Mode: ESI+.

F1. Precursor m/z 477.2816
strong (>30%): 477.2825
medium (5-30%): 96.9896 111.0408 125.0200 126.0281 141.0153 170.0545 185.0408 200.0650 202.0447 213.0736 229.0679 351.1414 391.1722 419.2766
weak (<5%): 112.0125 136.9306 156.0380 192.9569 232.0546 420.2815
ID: Tentative formulas, best first: C25H42NaO7+ (86% of fragment height). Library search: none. It comes off at 12.8 min.

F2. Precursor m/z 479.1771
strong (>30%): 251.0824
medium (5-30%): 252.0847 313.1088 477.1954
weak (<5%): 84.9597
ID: Best ion formula, uncertain: C20H32N4NaO4S2+. It comes off at 2.8 min.

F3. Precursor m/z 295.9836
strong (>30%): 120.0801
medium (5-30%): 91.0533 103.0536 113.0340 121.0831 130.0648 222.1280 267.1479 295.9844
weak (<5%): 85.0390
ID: Ion C10H11NNaO2S3+, likely [M+Na]+ of C10H11NO2S3; structure open. Another ion of the same compound would help confirm this. It comes off at 6.4 min.
Peaks: 91.0533 C7H7+ | 103.0536 C8H7+ | 120.0801 C8H10N+ | 130.0648 C9H8N+ | 295.9844 C10H11NNaO2S3+ (precursor)

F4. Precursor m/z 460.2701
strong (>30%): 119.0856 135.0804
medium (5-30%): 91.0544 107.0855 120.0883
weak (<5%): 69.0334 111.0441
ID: Small ions: 119.0856 C9H11+, 107.0855 C8H11+, 91.0544 C7H7+. No confident formula. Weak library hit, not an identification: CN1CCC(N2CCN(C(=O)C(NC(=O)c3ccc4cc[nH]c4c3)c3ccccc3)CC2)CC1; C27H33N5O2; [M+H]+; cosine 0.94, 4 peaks. It comes off at 22.2 min.

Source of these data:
Organism: Burkholderia
Acquired on: impact
Sample metadata: medium: LB; strain: Burkholderia cenocepacia J2315; time: 48 h; treatment: untreated control; extract: ethyl acetate
Study: Burkholderia trimethoprim LB
Repository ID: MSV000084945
